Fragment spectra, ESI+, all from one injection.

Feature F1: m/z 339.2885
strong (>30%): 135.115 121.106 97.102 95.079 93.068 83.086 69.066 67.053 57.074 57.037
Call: The ion is C21H39O3+. Some main peaks are unassigned, so the spectrum may be mixed. Eluted at 194 s.

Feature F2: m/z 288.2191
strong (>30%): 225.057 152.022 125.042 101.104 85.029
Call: The ion is C15H30NO4+. A better scan would help confirm this. Eluted at 193 s.

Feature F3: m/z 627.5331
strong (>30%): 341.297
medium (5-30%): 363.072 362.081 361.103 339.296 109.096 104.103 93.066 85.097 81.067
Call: No confident match or formula. Eluted at 185 s.

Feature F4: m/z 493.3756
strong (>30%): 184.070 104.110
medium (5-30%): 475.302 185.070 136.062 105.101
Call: Ion formula probably C25H54N2O5P+. A better scan would help confirm this. Some main peaks are unassigned, so the spectrum may be mixed. Eluted at 189 s.

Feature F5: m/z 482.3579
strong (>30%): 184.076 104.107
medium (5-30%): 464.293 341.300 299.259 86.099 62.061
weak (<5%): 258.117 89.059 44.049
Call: Probably LPC O-16:0, C24H52NO6P, as [M+H]+. (p = 0.80) The spectrum may be mixed. Eluted at 188 s.
Assigned peaks: m/z 62.061 C2H8NO+; m/z 104.107 C5H14NO+; m/z 299.259 C18H35O3+ (loss of C6H18NO3P)

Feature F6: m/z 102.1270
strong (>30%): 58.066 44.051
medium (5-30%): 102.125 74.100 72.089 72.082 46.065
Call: [M+H]+ of C6H15N; best candidate, uncertain: Triethylamine, CCN(CC)CC. Class: Organonitrogen compounds. (p = 0.59). Eluted at 181 s.
Possible structures for C6H15N [M+H]+ (probability): Triethylamine, CCN(CC)CC (0.59); not listed (0.41)
Assigned peaks: m/z 46.065 C2H8N+ (loss of C4H8); m/z 58.066 C3H8N+ (loss of C3H8); m/z 72.082 C4H10N+ (loss of C2H6)

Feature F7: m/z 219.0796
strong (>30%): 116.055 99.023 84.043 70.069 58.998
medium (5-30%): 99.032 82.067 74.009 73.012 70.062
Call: The ion is C8H15N2O3S+. A better scan would help confirm this. Eluted at 196 s.

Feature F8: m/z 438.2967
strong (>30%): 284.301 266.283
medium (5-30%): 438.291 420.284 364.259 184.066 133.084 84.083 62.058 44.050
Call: Ion C21H45NO6P+, likely [M+H]+ of C21H44NO6P; structure open. (p = 0.77). Eluted at 181 s.
Assigned peaks: m/z 44.050 C2H6N+; m/z 266.283 C18H36N+ (loss of C3H9O6P); m/z 364.259 C18H39NO4P+ (loss of C3H6O2); m/z 420.284 C21H43NO5P+ (loss of H2O)

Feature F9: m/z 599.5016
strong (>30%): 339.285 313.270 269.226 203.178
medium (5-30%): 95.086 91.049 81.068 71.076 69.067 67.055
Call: Ion formula probably C39H67O4+. Eluted at 193 s.
Assigned peaks: m/z 67.055 C5H7+; m/z 95.086 C7H11+; m/z 203.178 C15H23+; m/z 269.226 C20H29+; m/z 313.270 C19H37O3+

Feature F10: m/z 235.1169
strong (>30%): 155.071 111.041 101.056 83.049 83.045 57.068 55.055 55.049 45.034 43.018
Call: Ion formula probably C10H19O6+. Some main peaks are unassigned, so the spectrum may be mixed. Eluted at 186 s.

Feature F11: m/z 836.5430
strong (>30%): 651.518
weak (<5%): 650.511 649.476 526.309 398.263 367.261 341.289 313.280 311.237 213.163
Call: Ion formula probably C46H79NO10P+. Class: Glycerophospholipids. A better scan would help confirm this. (p = 0.81). Eluted at 192 s.
Assigned peaks: m/z 651.518 C39H71O7+ (loss of C7H8NO3P)

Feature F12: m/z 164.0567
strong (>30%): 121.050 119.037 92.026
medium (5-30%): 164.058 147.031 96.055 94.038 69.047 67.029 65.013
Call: Best structure, with high confidence: Pterin, Nc1nc(O)c2nccnc2n1 (C6H5N5O, [M+H]+). Eluted at 185 s.

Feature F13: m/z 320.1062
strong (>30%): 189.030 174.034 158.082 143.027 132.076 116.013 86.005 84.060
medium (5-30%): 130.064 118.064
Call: Ion C15H18N3O3S+, likely [M+H]+ of C15H17N3O3S; structure open. (p = 0.82). Eluted at 195 s.
Possible structures for C15H17N3O3S [M+H]+ (probability): O=C(O)CNC(=O)C1CSC(Cc2c[nH]c3ccccc23)N1 (in silico) (0.22); not listed (0.78)
Assigned peaks: m/z 86.005 C3H4NS+; m/z 118.064 C8H8N+; m/z 130.064 C9H8N+ (loss of C6H10N2O3S); m/z 132.076 C4H10N3O2+ (loss of C11H8OS); m/z 143.027 C5H7N2OS+ (loss of C10H11NO2); m/z 158.082 C7H12NO3+ (loss of C8H6N2S); m/z 189.030 C9H5N2O3+ (loss of C6H13NS)

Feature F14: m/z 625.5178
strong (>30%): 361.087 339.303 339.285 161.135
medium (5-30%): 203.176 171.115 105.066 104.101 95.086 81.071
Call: Ion formula probably C41H69O4+. A better scan would help confirm this. Eluted at 185 s.

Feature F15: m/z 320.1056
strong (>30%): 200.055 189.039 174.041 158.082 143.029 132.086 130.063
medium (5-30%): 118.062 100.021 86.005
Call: Ion C15H18N3O3S+, likely [M+H]+ of C15H17N3O3S; structure open. A better scan would help confirm this. (p = 0.80). Eluted at 193 s.
Possible structures for C15H17N3O3S [M+H]+ (probability): O=C(O)CNC(=O)C1CSC(Cc2c[nH]c3ccccc23)N1 (in silico) (0.18); not listed (0.82)
Assigned peaks: m/z 86.005 C3H4NS+; m/z 100.021 C4H6NS+; m/z 130.063 C9H8N+ (loss of C6H10N2O3S); m/z 158.082 C7H12NO3+ (loss of C8H6N2S)

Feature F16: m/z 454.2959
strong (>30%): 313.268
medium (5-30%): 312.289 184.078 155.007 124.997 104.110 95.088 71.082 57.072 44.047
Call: The ion is C21H45NO7P+. A better scan would help confirm this. Eluted at 188 s.

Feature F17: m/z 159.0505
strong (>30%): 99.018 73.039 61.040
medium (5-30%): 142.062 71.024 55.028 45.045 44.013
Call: [M+H]+ of C4H6N4O3; best candidate, uncertain: Allantoin, NC(=O)NC1N=C(O)N=C1O. (p = 0.54). Eluted at 182 s.
Possible structures for C4H6N4O3 [M+H]+ (probability): Allantoin, NC(=O)NC1N=C(O)N=C1O (0.54); (5-hydroxy-2-oxo-1H-imidazol-3-yl)urea, NC(=O)Nn1cc(O)[nH]c1=O (0.10); 6-amino-5-nitroso-1,3-diazinane-2,4-dione, NC1NC(=O)NC(=O)C1N=O (0.06); 1-carbamoyl-3-(methylidenecarbamoyl)urea, C=NC(=O)NC(=O)NC(N)=O (0.04); not listed (0.26)
Assigned peaks: m/z 44.013 CH2NO+ (loss of C3H5N3O2); m/z 55.028 C2H3N2+ (loss of C2H4N2O3); m/z 71.024 C2H3N2O+ (loss of C2H4N2O2); m/z 73.039 C2H5N2O+ (loss of C2H2N2O2); m/z 99.018 C3H3N2O2+ (loss of CH4N2O)

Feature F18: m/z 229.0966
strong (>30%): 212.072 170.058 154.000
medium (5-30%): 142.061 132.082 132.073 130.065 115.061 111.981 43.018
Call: The ion is C13H13N2O2+. A better scan would help confirm this. Some main peaks are unassigned, so the spectrum may be mixed. Eluted at 196 s.

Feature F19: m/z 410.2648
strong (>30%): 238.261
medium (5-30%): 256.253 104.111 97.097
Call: Ion formula probably C19H41NO6P+. A better scan would help confirm this. Eluted at 185 s.

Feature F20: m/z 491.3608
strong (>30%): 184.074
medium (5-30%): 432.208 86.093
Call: Ion formula probably C25H52N2O5P+. This ion alone may not settle the call. (p = 0.60). Eluted at 192 s.

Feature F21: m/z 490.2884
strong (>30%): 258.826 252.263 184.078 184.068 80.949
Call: The ion is C22H46NNaO7P+. This ion alone may not settle the call. Some main peaks are unassigned, so the spectrum may be mixed. The spectrum may be mixed. Eluted at 185 s.

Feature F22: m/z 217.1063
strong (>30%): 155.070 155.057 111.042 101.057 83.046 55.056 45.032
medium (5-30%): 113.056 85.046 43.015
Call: Ion formula probably C10H17O5+. A better scan would help confirm this. Some main peaks are unassigned, so the spectrum may be mixed. Eluted at 182 s.

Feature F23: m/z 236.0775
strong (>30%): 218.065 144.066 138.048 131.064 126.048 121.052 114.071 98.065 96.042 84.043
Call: Ion formula probably C9H10N5O3+. A better scan would help confirm this. Some main peaks are unassigned, so the spectrum may be mixed. Eluted at 182 s.

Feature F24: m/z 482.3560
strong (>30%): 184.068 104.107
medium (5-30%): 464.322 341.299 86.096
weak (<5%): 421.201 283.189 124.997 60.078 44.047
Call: Probably LPC O-16:0, C24H52NO6P, as [M+H]+. A better scan would help confirm this. (p = 0.78) The spectrum may be mixed. Eluted at 187 s.
Assigned peaks: m/z 86.096 C5H12N+; m/z 104.107 C5H14NO+

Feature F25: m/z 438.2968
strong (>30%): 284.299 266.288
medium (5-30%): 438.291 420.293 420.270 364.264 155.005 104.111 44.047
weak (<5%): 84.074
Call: The ion is C21H45NO6P+. A better scan would help confirm this. Eluted at 183 s.

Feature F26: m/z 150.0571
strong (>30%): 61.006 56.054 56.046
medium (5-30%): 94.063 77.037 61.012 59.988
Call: The ion is C5H12NO2S+. A better scan would help confirm this. Some main peaks are unassigned, so the spectrum may be mixed. Eluted at 189 s.

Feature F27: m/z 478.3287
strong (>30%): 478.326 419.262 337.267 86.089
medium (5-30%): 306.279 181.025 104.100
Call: The ion is C24H49NO6P+. A better scan would help confirm this. Eluted at 184 s.

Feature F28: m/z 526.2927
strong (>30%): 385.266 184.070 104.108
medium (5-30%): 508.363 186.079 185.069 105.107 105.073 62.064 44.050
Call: The ion is C27H45NO7P+. A better scan would help confirm this. Eluted at 185 s.

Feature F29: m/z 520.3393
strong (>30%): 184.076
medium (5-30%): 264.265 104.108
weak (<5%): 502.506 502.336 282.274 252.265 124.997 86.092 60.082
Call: Ion C26H51NO7P+, likely [M+H]+ of C26H50NO7P; structure open. A better scan would help confirm this. (p = 0.71). Eluted at 181 s.
Assigned peaks: m/z 184.076 C12H10NO+

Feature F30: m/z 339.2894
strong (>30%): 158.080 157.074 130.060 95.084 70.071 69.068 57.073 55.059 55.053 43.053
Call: Ion formula probably C21H39O3+. Some main peaks are unassigned, so the spectrum may be mixed. Eluted at 187 s.

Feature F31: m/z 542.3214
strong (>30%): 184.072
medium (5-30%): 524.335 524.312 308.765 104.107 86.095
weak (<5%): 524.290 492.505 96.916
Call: Probably LPC 20:5, C28H48NO7P, as [M+H]+. (p = 0.80). Eluted at 181 s.
Assigned peaks: m/z 104.107 C5H14NO+; m/z 184.072 C5H15NO4P+; m/z 524.312 C28H47NO6P+ (loss of H2O)

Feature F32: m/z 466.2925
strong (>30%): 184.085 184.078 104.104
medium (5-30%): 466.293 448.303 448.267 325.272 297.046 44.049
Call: Ion formula probably C22H45NO7P+. Some main peaks are unassigned, so the spectrum may be mixed. The spectrum may be mixed. Eluted at 192 s.

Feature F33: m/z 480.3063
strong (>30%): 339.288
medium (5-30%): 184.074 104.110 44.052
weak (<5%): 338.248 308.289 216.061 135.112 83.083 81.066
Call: The ion is C23H47NO7P+. Class: Glycerophospholipids. A better scan would help confirm this. (p = 0.98). Eluted at 187 s.
Assigned peaks: m/z 339.288 C21H39O3+ (loss of C2H8NO4P)

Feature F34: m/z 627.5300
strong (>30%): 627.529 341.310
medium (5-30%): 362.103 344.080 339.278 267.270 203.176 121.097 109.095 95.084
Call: Unknown. Eluted at 188 s.

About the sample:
Sample origin: Homo sapiens
MS platform: ABI Sciex 6600 TripleTOF
Sample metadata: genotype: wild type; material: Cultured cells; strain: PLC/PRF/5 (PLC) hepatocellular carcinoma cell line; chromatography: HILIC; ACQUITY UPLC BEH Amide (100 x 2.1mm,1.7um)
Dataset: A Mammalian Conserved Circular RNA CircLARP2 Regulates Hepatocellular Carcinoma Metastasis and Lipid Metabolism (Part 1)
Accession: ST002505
